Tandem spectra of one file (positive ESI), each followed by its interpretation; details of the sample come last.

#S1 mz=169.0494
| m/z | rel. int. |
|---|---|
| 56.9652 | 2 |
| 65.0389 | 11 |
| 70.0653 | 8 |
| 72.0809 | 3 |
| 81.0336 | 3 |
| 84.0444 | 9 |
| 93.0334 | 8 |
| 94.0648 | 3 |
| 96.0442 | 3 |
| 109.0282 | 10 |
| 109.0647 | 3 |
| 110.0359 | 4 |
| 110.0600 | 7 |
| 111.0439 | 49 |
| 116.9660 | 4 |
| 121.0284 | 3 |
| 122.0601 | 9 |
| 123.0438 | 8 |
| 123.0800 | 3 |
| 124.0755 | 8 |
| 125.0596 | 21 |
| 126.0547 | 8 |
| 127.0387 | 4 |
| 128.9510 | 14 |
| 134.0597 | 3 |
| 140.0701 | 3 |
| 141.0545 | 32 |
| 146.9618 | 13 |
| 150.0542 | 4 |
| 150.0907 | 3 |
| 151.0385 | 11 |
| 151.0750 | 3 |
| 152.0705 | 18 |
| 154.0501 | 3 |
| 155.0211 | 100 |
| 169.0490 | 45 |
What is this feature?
Likely formula C8H8O4 ([M+H]+, ion C8H9O4+). RT = 1.2 min

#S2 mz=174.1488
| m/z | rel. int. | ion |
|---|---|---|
| 60.0561 | 17 |  |
| 62.0604 | 15 | C2H8NO+ |
| 70.0654 | 28 | C4H8N+ |
| 72.0447 | 8 | C3H6NO+ |
| 72.0809 | 5 | C4H10N+ |
| 82.0658 | 2 |  |
| 84.0810 | 3 |  |
| 87.0440 | 2 |  |
| 88.0213 | 3 |  |
| 95.0855 | 4 | C7H11+ loss of C2H9NO2 |
| 100.0757 | 3 |  |
| 116.0709 | 21 | C5H10NO2+ loss of C4H10 |
| 118.0650 | 3 |  |
| 128.0706 | 4 |  |
| 128.1065 | 2 |  |
| 128.1434 | 2 |  |
| 129.0690 | 2 |  |
| 130.0970 | 3 |  |
| 132.0444 | 5 |  |
| 132.0806 | 9 |  |
| 132.9581 | 4 |  |
| 145.0637 | 2 |  |
| 146.0599 | 32 |  |
| 156.1382 | 100 | C9H18NO+ loss of H2O |
| 157.1412 | 2 |  |
| 158.0921 | 4 |  |
| 174.1487 | 41 | C9H20NO2+ precursor |
What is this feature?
Likely formula C9H19NO2 ([M+H]+, ion C9H20NO2+). RT = 1.3 min

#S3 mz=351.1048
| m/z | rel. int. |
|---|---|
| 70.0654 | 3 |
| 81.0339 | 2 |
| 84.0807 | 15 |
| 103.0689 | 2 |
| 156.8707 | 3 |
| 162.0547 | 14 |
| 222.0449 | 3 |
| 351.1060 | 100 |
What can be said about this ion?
Small ions: 84.0807 C5H10N+, 81.0339 C5H5O+, 70.0654 C4H8N+. Possible markers: 84.0807 (lysine or pipecolate immonium), 70.0654 (proline immonium). RT = 1.3 min

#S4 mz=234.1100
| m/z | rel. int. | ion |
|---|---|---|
| 90.0553 | 7 | C3H8NO2+ |
| 103.0539 | 15 | C8H7+ |
| 107.0493 | 6 | C7H7O+ |
| 120.0808 | 6 | C8H10N+ |
| 131.0489 | 17 | C9H7O+ |
| 146.0591 | 4 |  |
| 147.0442 | 10 | C9H7O2+ loss of C4H9NO |
| 149.0602 | 2 |  |
| 170.0960 | 8 | C12H12N+ loss of CH2O2 + H2O |
| 187.0946 | 8 |  |
| 188.1068 | 100 | C12H14NO+ loss of CH2O2 |
| 189.1109 | 8 |  |
| 198.1121 | 2 |  |
| 210.9687 | 11 |  |
| 218.1177 | 2 |  |
| 228.9798 | 6 |  |
| 234.1123 | 53 | C13H16NO3+ precursor |
Best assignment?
Likely formula C13H15NO3 ([M+H]+, ion C13H16NO3+). RT = 1.4 min

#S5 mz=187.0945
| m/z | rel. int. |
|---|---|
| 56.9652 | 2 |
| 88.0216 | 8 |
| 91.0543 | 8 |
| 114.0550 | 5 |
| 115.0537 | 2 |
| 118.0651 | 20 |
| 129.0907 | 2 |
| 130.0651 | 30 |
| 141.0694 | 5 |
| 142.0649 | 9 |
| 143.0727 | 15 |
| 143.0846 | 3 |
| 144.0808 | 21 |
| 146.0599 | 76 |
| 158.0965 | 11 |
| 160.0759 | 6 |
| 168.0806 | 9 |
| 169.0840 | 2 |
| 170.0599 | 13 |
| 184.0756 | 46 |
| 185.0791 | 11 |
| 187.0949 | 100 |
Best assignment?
Small ions: 118.0651 C8H8N+, 114.0550 C5H8NO2+. RT = 1.4 min

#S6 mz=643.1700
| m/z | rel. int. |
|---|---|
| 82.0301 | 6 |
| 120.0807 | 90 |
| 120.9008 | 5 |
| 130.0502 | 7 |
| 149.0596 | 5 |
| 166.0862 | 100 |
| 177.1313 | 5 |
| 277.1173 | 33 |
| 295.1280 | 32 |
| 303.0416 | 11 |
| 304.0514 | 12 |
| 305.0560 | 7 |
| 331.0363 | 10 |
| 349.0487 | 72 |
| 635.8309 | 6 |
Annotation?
Small ions: 130.0502 C5H8NO3+, 120.0807 C8H10N+. Possible markers: 120.0807 (phenylalanine immonium). RT = 1.4 min

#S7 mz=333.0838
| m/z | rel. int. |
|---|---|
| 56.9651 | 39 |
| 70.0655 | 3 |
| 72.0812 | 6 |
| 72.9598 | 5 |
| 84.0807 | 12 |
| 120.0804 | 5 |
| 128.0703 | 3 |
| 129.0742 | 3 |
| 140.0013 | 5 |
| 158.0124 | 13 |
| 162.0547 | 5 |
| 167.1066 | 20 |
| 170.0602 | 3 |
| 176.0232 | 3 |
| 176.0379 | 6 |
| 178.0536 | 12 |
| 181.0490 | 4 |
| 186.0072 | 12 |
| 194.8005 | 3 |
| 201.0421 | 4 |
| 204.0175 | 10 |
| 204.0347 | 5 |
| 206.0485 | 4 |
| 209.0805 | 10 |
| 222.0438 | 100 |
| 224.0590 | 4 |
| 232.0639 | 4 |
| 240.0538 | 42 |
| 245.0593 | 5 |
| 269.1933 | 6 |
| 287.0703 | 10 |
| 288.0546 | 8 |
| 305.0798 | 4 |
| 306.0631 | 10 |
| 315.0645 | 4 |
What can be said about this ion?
Probably not a sample metabolite as such: calcium adduct ion, CaC10H19N3O7+. RT = 1.4 min

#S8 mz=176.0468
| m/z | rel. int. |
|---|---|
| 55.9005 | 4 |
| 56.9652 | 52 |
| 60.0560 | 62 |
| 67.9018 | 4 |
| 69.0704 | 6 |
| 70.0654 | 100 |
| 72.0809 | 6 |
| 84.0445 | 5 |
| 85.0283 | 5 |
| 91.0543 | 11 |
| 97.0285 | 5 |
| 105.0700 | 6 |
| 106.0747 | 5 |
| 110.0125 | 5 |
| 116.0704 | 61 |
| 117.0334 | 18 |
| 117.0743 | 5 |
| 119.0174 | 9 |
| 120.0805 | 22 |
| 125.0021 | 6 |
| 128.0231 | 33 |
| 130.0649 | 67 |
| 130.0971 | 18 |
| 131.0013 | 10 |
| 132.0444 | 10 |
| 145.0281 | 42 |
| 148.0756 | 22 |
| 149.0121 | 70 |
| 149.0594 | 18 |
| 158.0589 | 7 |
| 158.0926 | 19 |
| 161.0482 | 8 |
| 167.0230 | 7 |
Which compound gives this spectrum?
Small ions: 116.0704 C5H10NO2+, 84.0445 C4H6NO+, 72.0809 C4H10N+, 70.0654 C4H8N+, 69.0704 C5H9+. Possible markers: 70.0654 (proline immonium). RT = 1.5 min

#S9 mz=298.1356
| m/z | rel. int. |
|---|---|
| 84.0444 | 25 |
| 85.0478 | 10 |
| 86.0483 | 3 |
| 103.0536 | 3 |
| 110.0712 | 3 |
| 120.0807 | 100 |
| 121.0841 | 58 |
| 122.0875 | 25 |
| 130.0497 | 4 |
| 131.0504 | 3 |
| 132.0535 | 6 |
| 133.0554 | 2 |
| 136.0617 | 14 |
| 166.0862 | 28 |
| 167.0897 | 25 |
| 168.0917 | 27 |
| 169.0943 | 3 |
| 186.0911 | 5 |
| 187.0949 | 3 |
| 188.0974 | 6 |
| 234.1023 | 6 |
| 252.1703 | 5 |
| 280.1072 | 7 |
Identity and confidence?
Small ions: 120.0807 C8H10N+, 84.0444 C4H6NO+. Possible markers: 120.0807 (phenylalanine immonium), 84.0444 (glutamate or glutamine fragment). RT = 1.5 min

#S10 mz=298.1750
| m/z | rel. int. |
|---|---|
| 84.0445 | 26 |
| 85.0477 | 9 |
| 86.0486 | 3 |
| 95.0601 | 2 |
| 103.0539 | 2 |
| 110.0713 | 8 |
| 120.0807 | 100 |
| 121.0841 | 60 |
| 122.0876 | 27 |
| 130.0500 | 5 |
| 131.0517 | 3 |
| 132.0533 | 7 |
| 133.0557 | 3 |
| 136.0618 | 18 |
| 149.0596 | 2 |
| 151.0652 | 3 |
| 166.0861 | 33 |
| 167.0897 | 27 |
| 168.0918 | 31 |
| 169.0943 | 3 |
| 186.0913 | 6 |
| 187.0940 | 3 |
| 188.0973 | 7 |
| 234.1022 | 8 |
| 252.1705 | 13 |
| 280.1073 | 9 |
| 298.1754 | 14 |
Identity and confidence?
Precursor loses CH2O2 to 252.1705. Small ions: 136.0618 C5H6N5+, 120.0807 C8H10N+, 110.0713 C5H8N3+, 84.0445 C4H6NO+. Possible markers: 136.0618 (protonated adenine), 120.0807 (phenylalanine immonium), 84.0445 (glutamate or glutamine fragment). Tentative formulas, best first: C14H24N3O4+ (60% of fragment height). RT = 1.5 min

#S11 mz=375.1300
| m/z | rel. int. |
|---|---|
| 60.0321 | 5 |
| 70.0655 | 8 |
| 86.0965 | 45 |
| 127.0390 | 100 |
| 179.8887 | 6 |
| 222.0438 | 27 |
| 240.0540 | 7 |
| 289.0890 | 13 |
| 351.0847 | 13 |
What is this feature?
Small ions: 127.0390 C6H7O3+, 86.0965 C5H12N+, 70.0655 C4H8N+. Possible markers: 86.0965 (leucine or isoleucine immonium). RT = 1.5 min

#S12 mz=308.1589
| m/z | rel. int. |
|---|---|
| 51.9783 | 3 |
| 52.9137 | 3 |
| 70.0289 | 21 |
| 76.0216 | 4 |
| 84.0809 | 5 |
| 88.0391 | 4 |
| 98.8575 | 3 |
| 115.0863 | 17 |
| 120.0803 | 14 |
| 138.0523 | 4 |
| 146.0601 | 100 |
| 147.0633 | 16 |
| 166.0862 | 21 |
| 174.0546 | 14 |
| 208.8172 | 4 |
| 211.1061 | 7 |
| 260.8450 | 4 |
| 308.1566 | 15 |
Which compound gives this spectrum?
Small ions: 120.0803 C8H10N+, 115.0863 C5H11N2O+, 84.0809 C5H10N+, 70.0289 C3H4NO+. Tentative formulas, best first: C15H22N3O4+ (71% of fragment height). RT = 1.6 min

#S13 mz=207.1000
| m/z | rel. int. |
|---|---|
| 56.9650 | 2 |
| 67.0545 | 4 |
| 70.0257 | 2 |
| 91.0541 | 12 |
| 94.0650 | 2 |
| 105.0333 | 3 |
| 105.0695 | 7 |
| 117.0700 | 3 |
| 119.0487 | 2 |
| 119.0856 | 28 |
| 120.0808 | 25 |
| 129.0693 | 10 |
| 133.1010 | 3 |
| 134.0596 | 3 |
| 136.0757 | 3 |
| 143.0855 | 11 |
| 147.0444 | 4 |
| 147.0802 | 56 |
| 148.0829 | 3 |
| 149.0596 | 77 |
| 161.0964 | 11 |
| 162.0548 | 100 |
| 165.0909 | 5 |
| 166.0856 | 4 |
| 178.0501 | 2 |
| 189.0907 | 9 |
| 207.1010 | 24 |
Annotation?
Precursor loses C2H4O2 to 147.0802. Small ions: 143.0855 C11H11+, 129.0693 C10H9+, 119.0856 C9H11+, 105.0695 C8H9+, 91.0541 C7H7+. RT = 1.6 min

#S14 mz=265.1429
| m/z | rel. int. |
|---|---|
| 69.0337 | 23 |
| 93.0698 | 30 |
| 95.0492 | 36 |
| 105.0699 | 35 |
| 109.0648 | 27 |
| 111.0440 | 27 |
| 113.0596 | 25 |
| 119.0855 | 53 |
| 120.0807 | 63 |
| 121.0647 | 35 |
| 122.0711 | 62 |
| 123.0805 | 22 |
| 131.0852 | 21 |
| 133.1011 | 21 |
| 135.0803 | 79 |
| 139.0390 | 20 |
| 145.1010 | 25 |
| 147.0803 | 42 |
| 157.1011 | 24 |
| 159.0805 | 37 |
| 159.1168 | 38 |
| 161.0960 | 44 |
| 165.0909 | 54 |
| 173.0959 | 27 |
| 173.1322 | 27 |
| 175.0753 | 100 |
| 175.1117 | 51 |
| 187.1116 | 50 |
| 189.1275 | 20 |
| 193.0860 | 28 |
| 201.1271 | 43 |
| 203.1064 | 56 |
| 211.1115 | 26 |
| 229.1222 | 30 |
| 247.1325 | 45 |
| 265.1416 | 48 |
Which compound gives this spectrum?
Precursor loses H2O to 247.1325, 2 H2O to 229.1222, CH2O2 + H2O to 201.1271, C6H10O4 to 119.0855. Small ions: 173.1322 C13H17+, 159.1168 C12H15+, 157.1011 C12H13+, 145.1010 C11H13+, 139.0390 C7H7O3+, 135.0803 C9H11O+, 133.1011 C10H13+, 131.0852 C10H11+, 123.0805 C8H11O+, 122.0711 C6H8N3+, 121.0647 C8H9O+, 120.0807 C8H10N+, 119.0855 C9H11+, 113.0596 C6H9O2+, 111.0440 C6H7O2+, 109.0648 C7H9O+, 105.0699 C8H9+, 95.0492 C6H7O+, 93.0698 C7H9+, 69.0337 C4H5O+. Possible markers: 120.0807 (phenylalanine immonium). RT = 1.6 min

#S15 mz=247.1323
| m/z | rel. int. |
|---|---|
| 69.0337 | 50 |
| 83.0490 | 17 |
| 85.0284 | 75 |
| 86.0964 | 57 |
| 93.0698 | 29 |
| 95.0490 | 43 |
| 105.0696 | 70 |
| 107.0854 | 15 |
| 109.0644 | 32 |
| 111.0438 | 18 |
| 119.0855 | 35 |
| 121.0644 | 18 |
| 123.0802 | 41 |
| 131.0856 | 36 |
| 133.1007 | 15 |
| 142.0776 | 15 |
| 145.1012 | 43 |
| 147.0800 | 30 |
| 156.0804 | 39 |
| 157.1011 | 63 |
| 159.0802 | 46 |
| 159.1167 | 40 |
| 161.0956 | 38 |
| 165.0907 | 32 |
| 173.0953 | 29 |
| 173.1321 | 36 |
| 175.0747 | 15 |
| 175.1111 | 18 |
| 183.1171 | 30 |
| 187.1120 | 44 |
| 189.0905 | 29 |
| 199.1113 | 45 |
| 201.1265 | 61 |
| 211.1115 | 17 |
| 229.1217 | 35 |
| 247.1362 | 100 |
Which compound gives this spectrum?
Precursor loses H2O to 229.1217, CH2O2 to 201.1265, C2H4O2 to 187.1120, C2H2O3 to 173.1321. Small ions: 173.1321 C13H17+, 159.1167 C12H15+, 157.1011 C12H13+, 145.1012 C11H13+, 133.1007 C10H13+, 131.0856 C10H11+, 123.0802 C8H11O+, 119.0855 C9H11+, 111.0438 C6H7O2+, 109.0644 C7H9O+, 107.0854 C8H11+, 105.0696 C8H9+, 95.0490 C6H7O+, 93.0698 C7H9+, 86.0964 C5H12N+, 85.0284 C4H5O2+, 83.0490 C5H7O+, 69.0337 C4H5O+. Possible markers: 86.0964 (leucine or isoleucine immonium). RT = 1.6 min

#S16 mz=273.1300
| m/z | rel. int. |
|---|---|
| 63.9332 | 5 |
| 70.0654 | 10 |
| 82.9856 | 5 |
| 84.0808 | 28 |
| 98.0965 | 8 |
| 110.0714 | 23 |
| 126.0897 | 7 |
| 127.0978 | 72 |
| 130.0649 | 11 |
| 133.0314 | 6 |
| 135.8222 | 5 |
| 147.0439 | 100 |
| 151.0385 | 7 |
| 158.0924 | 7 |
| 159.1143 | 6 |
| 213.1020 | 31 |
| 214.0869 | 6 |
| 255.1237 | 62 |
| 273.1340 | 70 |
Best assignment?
Small ions: 158.0924 C6H12N3O2+, 130.0649 C9H8N+, 127.0978 C5H11N4+, 110.0714 C5H8N3+, 70.0654 C4H8N+. Possible markers: 110.0714 (histidine immonium). RT = 1.6 min

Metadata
Source given for the study: C57BL/6N
MS platform: Q Exactive
Time: post stress
Latitude and longitude as deposited: 42.06 N, 87.67 W
Material: control food
Method: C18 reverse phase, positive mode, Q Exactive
Extract: methanol-water (1:1)
Data set: ONR Primary - Stool
